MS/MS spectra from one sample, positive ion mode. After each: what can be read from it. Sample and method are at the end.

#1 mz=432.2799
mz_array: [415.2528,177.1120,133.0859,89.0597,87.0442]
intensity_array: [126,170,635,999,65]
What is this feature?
[M+NH4]+ of C18H38O10, probably Nonaethylene glycol, OCCOCCOCCOCCOCCOCCOCCOCCOCCO. Class: Organooxygen compounds. (p = 0.88). RT = 362 s.
Ranked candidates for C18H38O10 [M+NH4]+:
  Nonaethylene glycol, OCCOCCOCCOCCOCCOCCOCCOCCOCCO, p=88%
  other, p=12%
Peak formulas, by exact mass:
  87.0442 = C4H7O2+
  89.0597 = C4H9O2+ (piece *CCOCCO)
  177.1120 = C8H17O4+ (piece *CCOCCOCCOCCO)
  415.2528 = C18H39O10+ (loss of NH3)

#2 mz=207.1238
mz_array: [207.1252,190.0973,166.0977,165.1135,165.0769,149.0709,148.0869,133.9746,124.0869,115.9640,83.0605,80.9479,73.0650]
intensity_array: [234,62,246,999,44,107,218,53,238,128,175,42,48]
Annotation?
Ion C10H15N4O+, likely [M+H]+ of C10H14N4O; structure open. (p = 0.79). RT = 362 s.
Peak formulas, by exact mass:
  73.0650 = C4H9O+ (loss of C6H6N4)
  83.0605 = C4H7N2+ (loss of C6H8N2O)
  124.0869 = C6H10N3+ (loss of C4H5NO)
  148.0869 = C8H10N3+ (loss of C2H5NO)
  149.0709 = C8H9N2O+ (loss of C2H6N2)
  165.0769 = C7H9N4O+ (loss of C3H6)
  165.1135 = C8H13N4+ (loss of C2H2O)
  166.0977 = C8H12N3O+ (loss of C2H3N)
  190.0973 = C10H12N3O+ (loss of NH3)
  207.1252 = C10H15N4O+ precursor

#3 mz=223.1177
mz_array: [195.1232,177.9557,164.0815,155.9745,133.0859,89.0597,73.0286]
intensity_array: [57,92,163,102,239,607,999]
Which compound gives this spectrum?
Tentatively 2-[2-[2-(2-hydroxyethoxy)ethoxy]ethoxy]ethyl formate, O=COCCOCCOCCOCCO (C9H18O6, [M+H]+). Class: Carboxylic acids and derivatives. (p = 0.53). RT = 368 s.
Ranked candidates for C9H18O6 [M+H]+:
  2-[2-[2-(2-hydroxyethoxy)ethoxy]ethoxy]ethyl formate, O=COCCOCCOCCOCCO, p=53%
  other, p=47%
Peak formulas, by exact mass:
  73.0286 = C3H5O2+ (loss of C6H14O4)
  89.0597 = C4H9O2+ (loss of C5H10O4)
  195.1232 = C8H19O5+ (loss of CO)

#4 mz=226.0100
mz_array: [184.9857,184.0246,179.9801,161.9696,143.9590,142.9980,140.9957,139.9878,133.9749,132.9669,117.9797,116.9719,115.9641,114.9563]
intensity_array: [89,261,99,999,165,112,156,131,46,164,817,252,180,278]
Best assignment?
Reads as inorganic or metal-containing ion. (p = 0.80). RT = 368 s

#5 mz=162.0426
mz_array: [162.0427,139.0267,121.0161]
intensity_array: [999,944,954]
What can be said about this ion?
Ion C6H9KN3+, likely [M+K]+ of C6H9N3; structure open. Class: Diazines. This ion alone may not settle the call. (p = 0.86). RT = 369 s.
Peak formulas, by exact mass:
  121.0161 = C4H6KN2+ (loss of C2H3N)
  162.0427 = C6H9KN3+ precursor

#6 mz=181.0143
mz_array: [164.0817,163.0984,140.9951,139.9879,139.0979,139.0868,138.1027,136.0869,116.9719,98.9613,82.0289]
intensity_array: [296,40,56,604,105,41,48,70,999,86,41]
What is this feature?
Reads as inorganic or metal-containing ion. A better scan would help confirm this. (p = 0.78). RT = 369 s

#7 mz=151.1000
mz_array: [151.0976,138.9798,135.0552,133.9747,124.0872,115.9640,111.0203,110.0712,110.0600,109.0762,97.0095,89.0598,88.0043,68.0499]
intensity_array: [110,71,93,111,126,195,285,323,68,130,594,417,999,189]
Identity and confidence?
Small ions: 68.0499 C4H6N+. Formula: undetermined. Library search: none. RT = 370 s

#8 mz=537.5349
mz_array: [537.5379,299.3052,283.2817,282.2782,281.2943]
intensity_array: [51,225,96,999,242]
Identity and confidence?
Tentatively N-[2-(hexadecanoylamino)ethyl]hexadecanamide, CCCCCCCCCCCCCCCC(=O)NCCNC(=O)CCCCCCCCCCCCCCC or a related isomer (C34H68N2O2, [M+H]+). Class: Fatty Acyls. (p = 0.68). RT = 371 s.
Ranked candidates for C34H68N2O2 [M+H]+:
  N-[2-(hexadecanoylamino)ethyl]hexadecanamide, CCCCCCCCCCCCCCCC(=O)NCCNC(=O)CCCCCCCCCCCCCCC, p=68%
  other, p=32%
Peak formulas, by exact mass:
  281.2943 = C18H37N2+
  282.2782 = C18H36NO+
  299.3052 = C18H39N2O+
  537.5379 = C34H69N2O2+ precursor

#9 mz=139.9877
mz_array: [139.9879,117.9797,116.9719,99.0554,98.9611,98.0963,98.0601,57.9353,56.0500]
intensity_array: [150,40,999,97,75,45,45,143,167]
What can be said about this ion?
Likely nickel adduct ion: NiC4H6N2+. (p = 0.60). RT = 372 s

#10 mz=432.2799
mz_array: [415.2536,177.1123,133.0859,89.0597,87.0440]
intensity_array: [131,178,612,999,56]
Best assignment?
[M+NH4]+ of C18H38O10, probably Nonaethylene glycol, OCCOCCOCCOCCOCCOCCOCCOCCOCCO. Class: Organooxygen compounds. (p = 0.88). RT = 373 s.
Ranked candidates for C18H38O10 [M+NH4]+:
  Nonaethylene glycol, OCCOCCOCCOCCOCCOCCOCCOCCOCCO, p=88%
  other, p=12%
Peak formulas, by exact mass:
  87.0440 = C4H7O2+
  89.0597 = C4H9O2+ (piece *CCOCCO)
  177.1123 = C8H17O4+ (piece *CCOCCOCCOCCO)
  415.2536 = C18H39O10+ (loss of NH3)

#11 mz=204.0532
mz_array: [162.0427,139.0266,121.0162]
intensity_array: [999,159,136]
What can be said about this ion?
Ion C8H11KN3O+, likely [M+K]+ of C8H11N3O; structure open. Class: Organonitrogen compounds. This ion alone may not settle the call. (p = 0.84). RT = 375 s.
Peak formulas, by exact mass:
  121.0162 = C4H6KN2+ (loss of C4H5NO)
  139.0266 = C4H8KN2O+ (loss of C4H3N)
  162.0427 = C6H9KN3+ (loss of C2H2O)

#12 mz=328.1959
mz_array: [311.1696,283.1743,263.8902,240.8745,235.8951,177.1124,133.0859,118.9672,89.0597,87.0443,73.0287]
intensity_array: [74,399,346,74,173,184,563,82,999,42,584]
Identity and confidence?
[M+NH4]+ of C13H26O8, probably O=COCCOCCOCCOCCOCCOCCO. Class: Carboxylic acids and derivatives. (p = 0.74). RT = 377 s.
Ranked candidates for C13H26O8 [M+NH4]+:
  O=COCCOCCOCCOCCOCCOCCO, p=74%
  other, p=26%
Peak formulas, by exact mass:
  73.0287 = C3H5O2+
  87.0443 = C4H7O2+
  89.0597 = C4H9O2+ (piece *CCOCCO)
  177.1124 = C8H17O4+ (piece *CCOCCOCCOCCO)
  283.1743 = C12H27O7+ (loss of CH3NO)
  311.1696 = C13H27O8+ (loss of NH3)

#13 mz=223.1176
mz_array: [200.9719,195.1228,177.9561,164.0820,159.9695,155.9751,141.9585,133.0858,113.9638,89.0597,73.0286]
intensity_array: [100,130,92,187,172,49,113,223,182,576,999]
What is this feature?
[M+H]+ of C9H18O6, probably 2-[2-[2-(2-hydroxyethoxy)ethoxy]ethoxy]ethyl formate, O=COCCOCCOCCOCCO. Class: Carboxylic acids and derivatives. A better scan would help confirm this. (p = 0.73). RT = 378 s.
Ranked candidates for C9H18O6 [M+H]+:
  2-[2-[2-(2-hydroxyethoxy)ethoxy]ethoxy]ethyl formate, O=COCCOCCOCCOCCO, p=73%
  other, p=27%
Peak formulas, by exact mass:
  73.0286 = C3H5O2+ (loss of C6H14O4)
  89.0597 = C4H9O2+ (piece *CCOCCO)
  195.1228 = C8H19O5+ (loss of CO)

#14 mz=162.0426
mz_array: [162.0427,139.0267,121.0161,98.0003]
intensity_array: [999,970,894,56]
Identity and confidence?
Likely calcium adduct ion: CaC2H10N4O2+. (p = 0.67). RT = 379 s

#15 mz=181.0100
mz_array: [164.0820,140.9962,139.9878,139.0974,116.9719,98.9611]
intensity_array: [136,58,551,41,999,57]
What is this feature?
Reads as inorganic or metal-containing ion. A better scan would help confirm this. (p = 0.78). RT = 379 s

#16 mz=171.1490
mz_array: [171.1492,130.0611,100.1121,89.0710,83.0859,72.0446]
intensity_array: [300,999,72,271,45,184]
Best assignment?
Ion C9H19N2O+, likely [M+H]+ of C9H18N2O; structure open. Some main peaks are unassigned, so the spectrum may be mixed. RT = 380 s

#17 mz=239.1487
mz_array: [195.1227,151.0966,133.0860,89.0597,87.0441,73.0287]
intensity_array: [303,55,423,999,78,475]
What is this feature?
[M+H]+ of C10H22O6, probably pentaethylene glycol, OCCOCCOCCOCCOCCO. Class: Organooxygen compounds. (p = 0.88). RT = 380 s.
Ranked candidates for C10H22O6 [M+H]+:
  pentaethylene glycol, OCCOCCOCCOCCOCCO, p=88%
  other, p=12%
Peak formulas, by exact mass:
  73.0287 = C3H5O2+ (loss of C7H18O4)
  87.0441 = C4H7O2+ (loss of C6H16O4)
  89.0597 = C4H9O2+ (piece *CCOCCO)
  151.0966 = C6H15O4+ (piece *OCCOCCOCCO)
  195.1227 = C8H19O5+ (loss of C2H4O)

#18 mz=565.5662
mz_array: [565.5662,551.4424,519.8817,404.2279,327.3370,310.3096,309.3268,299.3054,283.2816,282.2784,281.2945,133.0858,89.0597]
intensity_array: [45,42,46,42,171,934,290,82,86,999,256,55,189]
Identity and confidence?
Likely N-[2-(hexadecanoylamino)ethyl]octadecanamide, CCCCCCCCCCCCCCCCCC(=O)NCCNC(=O)CCCCCCCCCCCCCCC or a close isomer (C36H72N2O2, [M+H]+). Class: Fatty Acyls. (p = 0.73). RT = 382 s.
Ranked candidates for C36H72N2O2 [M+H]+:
  N-[2-(hexadecanoylamino)ethyl]octadecanamide, CCCCCCCCCCCCCCCCCC(=O)NCCNC(=O)CCCCCCCCCCCCCCC, p=73%
  other, p=27%
Peak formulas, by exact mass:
  281.2945 = C18H37N2+
  282.2784 = C18H36NO+
  299.3054 = C18H39N2O+
  309.3268 = C20H41N2+
  310.3096 = C20H40NO+
  327.3370 = C20H43N2O+
  565.5662 = C36H73N2O2+ precursor

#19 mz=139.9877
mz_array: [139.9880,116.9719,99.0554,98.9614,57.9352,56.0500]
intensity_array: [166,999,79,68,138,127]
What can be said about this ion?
Reads as inorganic or metal-containing ion. A better scan would help confirm this. (p = 0.78). RT = 382 s

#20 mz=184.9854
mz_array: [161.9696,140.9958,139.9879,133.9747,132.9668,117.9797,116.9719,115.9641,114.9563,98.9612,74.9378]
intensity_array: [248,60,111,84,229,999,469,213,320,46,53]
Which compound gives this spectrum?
Reads as inorganic or metal-containing ion. (p = 0.80). RT = 382 s

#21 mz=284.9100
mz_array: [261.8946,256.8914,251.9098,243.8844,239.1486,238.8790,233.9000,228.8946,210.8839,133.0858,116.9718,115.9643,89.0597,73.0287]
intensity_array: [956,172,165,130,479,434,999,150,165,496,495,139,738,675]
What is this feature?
Reads as inorganic or metal-containing ion. (p = 0.80). RT = 385 s

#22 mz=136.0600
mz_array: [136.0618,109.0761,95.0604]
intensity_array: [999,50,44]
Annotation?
Best ion formula, uncertain: C4H10NO4+. A better scan would help confirm this. RT = 388 s

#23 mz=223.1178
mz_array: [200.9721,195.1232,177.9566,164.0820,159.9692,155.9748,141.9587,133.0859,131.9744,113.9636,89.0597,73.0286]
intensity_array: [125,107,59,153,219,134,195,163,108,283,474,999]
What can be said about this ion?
Tentatively 2-[2-[2-(2-hydroxyethoxy)ethoxy]ethoxy]ethyl formate, O=COCCOCCOCCOCCO (C9H18O6, [M+H]+). Class: Carboxylic acids and derivatives. (p = 0.50). RT = 388 s.
Ranked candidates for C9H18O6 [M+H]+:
  2-[2-[2-(2-hydroxyethoxy)ethoxy]ethoxy]ethyl formate, O=COCCOCCOCCOCCO, p=50%
  other, p=50%
Peak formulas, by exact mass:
  73.0286 = C3H5O2+ (loss of C6H14O4)
  89.0597 = C4H9O2+ (loss of C5H10O4)
  195.1232 = C8H19O5+ (loss of CO)

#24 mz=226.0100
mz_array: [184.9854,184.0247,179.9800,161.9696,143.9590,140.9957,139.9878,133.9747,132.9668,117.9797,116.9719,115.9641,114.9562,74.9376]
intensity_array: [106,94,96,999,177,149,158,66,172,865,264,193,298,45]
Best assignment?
Reads as inorganic or metal-containing ion. (p = 0.80). RT = 389 s

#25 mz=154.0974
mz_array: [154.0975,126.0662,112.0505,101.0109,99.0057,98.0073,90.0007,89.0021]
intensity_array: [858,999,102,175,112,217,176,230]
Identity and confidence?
Ion C7H12N3O+, likely [M+H]+ of C7H11N3O; structure open. (p = 0.81). RT = 389 s.
Peak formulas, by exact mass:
  112.0505 = C4H6N3O+ (loss of C3H6)
  126.0662 = C5H8N3O+ (loss of C2H4)
  154.0975 = C7H12N3O+ precursor

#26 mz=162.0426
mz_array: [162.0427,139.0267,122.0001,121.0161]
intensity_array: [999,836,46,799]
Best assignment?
Likely calcium adduct ion: CaC2H10N4O2+. (p = 0.67). RT = 390 s

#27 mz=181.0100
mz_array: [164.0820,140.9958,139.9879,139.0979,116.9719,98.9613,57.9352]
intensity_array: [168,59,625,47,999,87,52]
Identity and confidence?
Reads as inorganic or metal-containing ion. A better scan would help confirm this. (p = 0.78). RT = 390 s

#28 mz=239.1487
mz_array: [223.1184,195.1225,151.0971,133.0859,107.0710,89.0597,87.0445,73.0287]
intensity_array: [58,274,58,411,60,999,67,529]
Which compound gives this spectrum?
[M+H]+ of C10H22O6, probably pentaethylene glycol, OCCOCCOCCOCCOCCO. Class: Organooxygen compounds. (p = 0.88). RT = 391 s.
Ranked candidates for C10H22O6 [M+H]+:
  pentaethylene glycol, OCCOCCOCCOCCOCCO, p=88%
  other, p=12%
Peak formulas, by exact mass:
  73.0287 = C3H5O2+ (loss of C7H18O4)
  87.0445 = C4H7O2+ (loss of C6H16O4)
  89.0597 = C4H9O2+ (piece *CCOCCO)
  107.0710 = C4H11O3+ (piece *OCCOCCO)
  151.0971 = C6H15O4+ (piece *OCCOCCOCCO)
  195.1225 = C8H19O5+ (loss of C2H4O)
  223.1184 = C9H19O6+ (loss of CH4)

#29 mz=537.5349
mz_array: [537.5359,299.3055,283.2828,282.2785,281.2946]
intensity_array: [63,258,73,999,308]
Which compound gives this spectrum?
Tentatively N-[2-(hexadecanoylamino)ethyl]hexadecanamide, CCCCCCCCCCCCCCCC(=O)NCCNC(=O)CCCCCCCCCCCCCCC or a related isomer (C34H68N2O2, [M+H]+). Class: Fatty Acyls. (p = 0.68). RT = 392 s.
Ranked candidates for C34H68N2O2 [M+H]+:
  N-[2-(hexadecanoylamino)ethyl]hexadecanamide, CCCCCCCCCCCCCCCC(=O)NCCNC(=O)CCCCCCCCCCCCCCC, p=68%
  other, p=32%
Peak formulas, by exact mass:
  281.2946 = C18H37N2+
  282.2785 = C18H36NO+
  299.3055 = C18H39N2O+
  537.5359 = C34H69N2O2+ precursor

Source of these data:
Source given for the study: environmental samples
Instrument: Q Exactive
Study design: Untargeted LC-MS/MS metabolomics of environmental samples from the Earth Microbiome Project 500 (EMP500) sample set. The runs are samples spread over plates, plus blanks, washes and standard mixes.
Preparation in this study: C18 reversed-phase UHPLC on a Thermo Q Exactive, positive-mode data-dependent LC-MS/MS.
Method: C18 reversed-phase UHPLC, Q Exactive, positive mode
Title: EMP 500 Metabolomics
Repository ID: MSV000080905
